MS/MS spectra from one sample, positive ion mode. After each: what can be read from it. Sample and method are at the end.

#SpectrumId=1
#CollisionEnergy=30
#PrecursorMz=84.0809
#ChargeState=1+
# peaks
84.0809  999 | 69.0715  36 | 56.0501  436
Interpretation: Composition C5H10N+; not identified further. This scan alone may not settle the call. (p = 0.98). RT 650 s.
Peak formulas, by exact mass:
56.0501 = C3H6N+
84.0809 = C5H10N+ precursor
Chance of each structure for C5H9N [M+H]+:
Pentanenitrile, CCCCC#N (0.29)
2-Methylbutyronitrile, CCC(C)C#N (0.05)
N-ethylcyclopropen-1-amine, CCNC1=CC1 (0.03)
something else (0.63)

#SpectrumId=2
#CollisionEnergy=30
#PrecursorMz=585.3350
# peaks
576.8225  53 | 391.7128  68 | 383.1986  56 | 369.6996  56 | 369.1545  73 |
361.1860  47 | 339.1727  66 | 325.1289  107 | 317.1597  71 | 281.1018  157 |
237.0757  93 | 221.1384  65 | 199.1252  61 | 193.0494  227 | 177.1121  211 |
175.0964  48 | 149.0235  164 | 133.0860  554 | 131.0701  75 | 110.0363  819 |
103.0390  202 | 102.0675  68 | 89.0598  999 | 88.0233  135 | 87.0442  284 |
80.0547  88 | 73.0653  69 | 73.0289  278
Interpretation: Fragments with one fitting formula: 131.0701 C6H11O3+, 103.0390 C4H7O3+, 89.0598 C4H9O2+, 87.0442 C4H7O2+, 73.0653 C4H9O+, 73.0289 C3H5O2+. Often a marker: 89.0598 (polyethylene glycol unit); isomers are possible. No formula scored well. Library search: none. The spectrum may be mixed. RT 651 s.

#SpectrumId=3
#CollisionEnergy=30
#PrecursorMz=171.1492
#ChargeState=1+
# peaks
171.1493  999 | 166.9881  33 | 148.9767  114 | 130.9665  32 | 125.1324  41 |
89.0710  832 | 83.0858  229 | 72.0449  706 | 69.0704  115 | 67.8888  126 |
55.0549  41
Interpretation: Ion C9H19N2O+, likely [M+H]+ of C9H18N2O; structure open. (p = 0.89). RT 655 s.
Peak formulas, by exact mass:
55.0549 = C4H7+
69.0704 = C5H9+
72.0449 = C3H6NO+
83.0858 = C6H11+
89.0710 = C3H9N2O+
171.1493 = C9H19N2O+ precursor
Chance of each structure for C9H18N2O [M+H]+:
3-Cyclohexyl-1,1-dimethylurea, CN(C)C(=O)NC1CCCCC1 (0.28)
something else (0.72)

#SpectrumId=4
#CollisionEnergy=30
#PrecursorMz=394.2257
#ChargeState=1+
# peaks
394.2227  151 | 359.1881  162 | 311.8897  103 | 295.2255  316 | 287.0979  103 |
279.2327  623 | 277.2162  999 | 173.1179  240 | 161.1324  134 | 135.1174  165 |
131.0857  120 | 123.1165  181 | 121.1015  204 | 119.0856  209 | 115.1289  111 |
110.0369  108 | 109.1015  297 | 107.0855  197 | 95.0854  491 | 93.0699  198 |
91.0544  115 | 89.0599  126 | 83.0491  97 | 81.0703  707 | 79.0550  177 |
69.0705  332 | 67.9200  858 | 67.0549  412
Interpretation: Precursor loses H2O + NH3 to 359.1881. Fragments with one fitting formula: 173.1179 C9H17O3+, 161.1324 C12H17+, 135.1174 C10H15+, 131.0857 C10H11+, 123.1165 C9H15+, 121.1015 C9H13+, 119.0856 C9H11+, 109.1015 C8H13+, 107.0855 C8H11+, 95.0854 C7H11+, 93.0699 C7H9+, 91.0544 C7H7+, 89.0599 C4H9O2+, 83.0491 C5H7O+, 81.0703 C6H9+, 69.0705 C5H9+. No formula scored well. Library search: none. RT 672 s.

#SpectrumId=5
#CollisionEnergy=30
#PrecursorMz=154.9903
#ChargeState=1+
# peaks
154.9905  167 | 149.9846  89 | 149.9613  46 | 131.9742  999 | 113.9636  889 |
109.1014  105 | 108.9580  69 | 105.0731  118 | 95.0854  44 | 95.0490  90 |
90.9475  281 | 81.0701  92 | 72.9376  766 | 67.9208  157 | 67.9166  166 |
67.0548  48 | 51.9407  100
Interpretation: Likely inorganic or metal-containing ion. (p = 0.80). RT 690 s.

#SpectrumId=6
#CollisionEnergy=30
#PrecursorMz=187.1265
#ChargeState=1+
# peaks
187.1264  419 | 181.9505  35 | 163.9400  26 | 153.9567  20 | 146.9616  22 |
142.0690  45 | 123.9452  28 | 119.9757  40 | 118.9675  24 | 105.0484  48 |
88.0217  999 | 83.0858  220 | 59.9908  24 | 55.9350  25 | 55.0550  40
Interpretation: [M+H]+ of C9H18N2S; a weak lead is 3-cyclohexyl-1,1-dimethylthiourea, CN(C)C(=S)NC1CCCCC1 or something close to it. (p = 0.52). RT 700 s.
Peak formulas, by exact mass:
55.0550 = C4H7+
83.0858 = C6H11+
88.0217 = C3H6NS+
105.0484 = C3H9N2S+
142.0690 = C7H12NS+
187.1264 = C9H19N2S+ precursor
Chance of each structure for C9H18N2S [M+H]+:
3-cyclohexyl-1,1-dimethylthiourea, CN(C)C(=S)NC1CCCCC1 (0.47)
something else (0.53)

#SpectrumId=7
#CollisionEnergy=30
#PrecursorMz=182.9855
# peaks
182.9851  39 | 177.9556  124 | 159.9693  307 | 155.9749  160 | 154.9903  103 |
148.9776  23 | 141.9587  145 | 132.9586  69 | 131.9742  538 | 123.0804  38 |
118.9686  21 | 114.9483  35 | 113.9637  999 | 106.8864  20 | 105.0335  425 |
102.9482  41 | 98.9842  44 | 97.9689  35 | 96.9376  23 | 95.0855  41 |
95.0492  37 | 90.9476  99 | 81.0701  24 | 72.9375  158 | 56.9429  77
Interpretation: Likely inorganic or metal-containing ion. (p = 0.80). RT 702 s.

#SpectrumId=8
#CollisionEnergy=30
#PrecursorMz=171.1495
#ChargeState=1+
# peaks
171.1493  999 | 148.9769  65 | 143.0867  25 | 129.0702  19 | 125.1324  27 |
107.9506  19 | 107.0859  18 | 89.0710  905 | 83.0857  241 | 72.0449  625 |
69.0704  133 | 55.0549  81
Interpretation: Ion C9H19N2O+, likely [M+H]+ of C9H18N2O; structure open. (p = 0.90). RT 703 s.
Peak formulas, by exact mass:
55.0549 = C4H7+
69.0704 = C5H9+
72.0449 = C3H6NO+
83.0857 = C6H11+
89.0710 = C3H9N2O+
171.1493 = C9H19N2O+ precursor
Chance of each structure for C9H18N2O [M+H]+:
3-Cyclohexyl-1,1-dimethylurea, CN(C)C(=O)NC1CCCCC1 (0.28)
something else (0.72)

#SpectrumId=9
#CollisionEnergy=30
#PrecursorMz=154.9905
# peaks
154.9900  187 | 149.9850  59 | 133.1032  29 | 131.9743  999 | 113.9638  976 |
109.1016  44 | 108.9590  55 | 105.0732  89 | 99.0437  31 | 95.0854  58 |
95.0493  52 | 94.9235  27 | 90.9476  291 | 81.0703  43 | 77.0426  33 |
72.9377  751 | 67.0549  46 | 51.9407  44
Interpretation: Likely inorganic or metal-containing ion. (p = 0.80). RT 706 s.

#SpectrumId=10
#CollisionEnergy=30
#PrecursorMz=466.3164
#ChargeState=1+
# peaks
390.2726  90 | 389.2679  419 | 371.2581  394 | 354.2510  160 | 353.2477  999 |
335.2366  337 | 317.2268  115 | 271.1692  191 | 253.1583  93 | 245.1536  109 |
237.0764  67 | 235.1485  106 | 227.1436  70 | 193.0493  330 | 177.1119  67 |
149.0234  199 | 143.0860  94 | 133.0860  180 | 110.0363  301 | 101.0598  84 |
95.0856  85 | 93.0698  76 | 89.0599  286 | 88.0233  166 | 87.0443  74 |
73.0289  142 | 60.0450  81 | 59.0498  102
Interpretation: Ion C26H44NO6+, likely [M+NH4]+ of C26H40O6; structure open. Class: Steroids and steroid derivatives. (p = 0.85). RT 708 s.
Peak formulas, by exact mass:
59.0498 = C3H7O+
73.0289 = C3H5O2+
87.0443 = C4H7O2+
93.0698 = C7H9+
95.0856 = C7H11+
101.0598 = C5H9O2+
110.0363 = C6H6O2+•
143.0860 = C11H11+
149.0234 = C8H5O3+
193.0493 = C10H9O4+
227.1436 = C16H19O+
235.1485 = C18H19+
237.0764 = C12H13O5+
245.1536 = C16H21O2+
253.1583 = C18H21O+
317.2268 = C24H29+
335.2366 = C24H31O+
353.2477 = C24H33O2+
371.2581 = C24H35O3+
389.2679 = C24H37O4+
Chance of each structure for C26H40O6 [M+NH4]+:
CC(=O)OC1CC2CC(O)CCC2(C)C2CC(=O)C3(C)C(C(C)CCC(=O)O)CCC3C12 (0.08)
CC(=O)OC1CC2C(C(=O)CC3CC(O)CCC32C)C2CCC(C(C)CCC(=O)O)C12C (in silico) (0.03)
something else (0.89)

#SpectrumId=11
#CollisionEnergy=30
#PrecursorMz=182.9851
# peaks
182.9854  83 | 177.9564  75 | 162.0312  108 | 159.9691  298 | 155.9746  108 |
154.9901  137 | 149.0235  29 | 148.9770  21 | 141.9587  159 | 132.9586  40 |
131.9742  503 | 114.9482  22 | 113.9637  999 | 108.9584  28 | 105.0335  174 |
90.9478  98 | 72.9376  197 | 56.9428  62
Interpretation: Likely inorganic or metal-containing ion. (p = 0.80). RT 718 s.

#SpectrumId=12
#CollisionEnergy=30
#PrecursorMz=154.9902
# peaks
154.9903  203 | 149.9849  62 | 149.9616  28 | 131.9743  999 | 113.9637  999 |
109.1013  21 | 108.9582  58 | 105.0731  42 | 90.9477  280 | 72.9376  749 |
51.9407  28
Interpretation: Likely inorganic or metal-containing ion. (p = 0.80). RT 722 s.

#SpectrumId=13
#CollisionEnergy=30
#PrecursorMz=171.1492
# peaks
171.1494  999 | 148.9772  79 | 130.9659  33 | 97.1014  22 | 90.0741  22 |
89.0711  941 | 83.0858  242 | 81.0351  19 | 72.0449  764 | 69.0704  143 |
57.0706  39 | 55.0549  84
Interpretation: Ion C9H19N2O+, likely [M+H]+ of C9H18N2O; structure open. (p = 0.89). RT 722 s.
Peak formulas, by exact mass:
55.0549 = C4H7+
57.0706 = C4H9+
69.0704 = C5H9+
72.0449 = C3H6NO+
83.0858 = C6H11+
89.0711 = C3H9N2O+
171.1494 = C9H19N2O+ precursor
Chance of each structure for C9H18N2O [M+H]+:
3-Cyclohexyl-1,1-dimethylurea, CN(C)C(=O)NC1CCCCC1 (0.28)
something else (0.72)

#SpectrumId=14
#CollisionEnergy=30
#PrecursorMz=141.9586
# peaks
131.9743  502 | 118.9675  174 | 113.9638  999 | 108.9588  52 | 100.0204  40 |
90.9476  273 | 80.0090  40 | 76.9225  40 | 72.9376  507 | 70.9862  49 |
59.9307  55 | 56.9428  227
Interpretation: Likely inorganic or metal-containing ion. (p = 0.80). RT 723 s.

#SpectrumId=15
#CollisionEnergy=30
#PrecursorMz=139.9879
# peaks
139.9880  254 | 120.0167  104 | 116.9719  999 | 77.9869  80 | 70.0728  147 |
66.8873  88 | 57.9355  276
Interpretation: Likely inorganic or metal-containing ion. (p = 0.65). RT 723 s.

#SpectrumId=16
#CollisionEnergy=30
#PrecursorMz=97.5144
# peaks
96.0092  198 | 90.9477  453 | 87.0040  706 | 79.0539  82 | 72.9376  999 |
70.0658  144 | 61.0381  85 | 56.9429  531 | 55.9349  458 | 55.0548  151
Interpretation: No formula scored well. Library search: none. The spectrum may be mixed. RT 724 s.

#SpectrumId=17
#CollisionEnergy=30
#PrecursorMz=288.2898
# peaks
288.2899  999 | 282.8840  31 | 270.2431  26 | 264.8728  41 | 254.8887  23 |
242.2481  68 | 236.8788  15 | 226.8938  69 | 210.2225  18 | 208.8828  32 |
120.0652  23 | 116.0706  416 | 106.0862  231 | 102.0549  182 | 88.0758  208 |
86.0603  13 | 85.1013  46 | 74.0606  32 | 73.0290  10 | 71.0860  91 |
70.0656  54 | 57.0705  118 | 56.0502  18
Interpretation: Composition C17H38NO2+; not identified further. (p = 0.92) The spectrum may be mixed. RT 727 s.
Peak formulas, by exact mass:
57.0705 = C4H9+
71.0860 = C5H11+
85.1013 = C6H13+
210.2225 = C14H28N+
242.2481 = C15H32NO+
288.2899 = C17H38NO2+ precursor

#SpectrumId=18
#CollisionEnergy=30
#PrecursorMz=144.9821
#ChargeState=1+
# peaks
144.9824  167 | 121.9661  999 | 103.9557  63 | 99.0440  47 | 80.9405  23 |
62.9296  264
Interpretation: Likely inorganic or metal-containing ion. (p = 0.80). RT 727 s.

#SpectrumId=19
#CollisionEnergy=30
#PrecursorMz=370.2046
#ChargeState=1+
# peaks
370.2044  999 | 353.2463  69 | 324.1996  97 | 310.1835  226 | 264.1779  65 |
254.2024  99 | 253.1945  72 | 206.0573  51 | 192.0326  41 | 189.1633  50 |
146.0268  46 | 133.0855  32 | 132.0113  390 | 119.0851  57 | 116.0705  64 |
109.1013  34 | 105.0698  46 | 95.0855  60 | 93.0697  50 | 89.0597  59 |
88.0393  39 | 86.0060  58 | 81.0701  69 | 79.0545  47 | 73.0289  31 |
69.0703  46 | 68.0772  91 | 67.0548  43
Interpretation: Best ion formula, uncertain: C19H32NO4S+. (p = 0.57). RT 731 s.
Peak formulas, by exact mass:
67.0548 = C5H7+
69.0703 = C5H9+
73.0289 = C3H5O2+
79.0545 = C6H7+
81.0701 = C6H9+
86.0060 = C3H4NS+
88.0393 = C3H6NO2+
93.0697 = C7H9+
95.0855 = C7H11+
105.0698 = C8H9+
109.1013 = C8H13+
116.0705 = C5H10NO2+
119.0851 = C9H11+
132.0113 = C4H6NO2S+
146.0268 = C5H8NO2S+
189.1633 = C14H21+
192.0326 = C6H10NO4S+
264.1779 = C16H26NS+
310.1835 = C17H28NO2S+
324.1996 = C18H30NO2S+
370.2044 = C19H32NO4S+ precursor

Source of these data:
Acquired on: Thermo Scientific Q Exactive Plus
Accession: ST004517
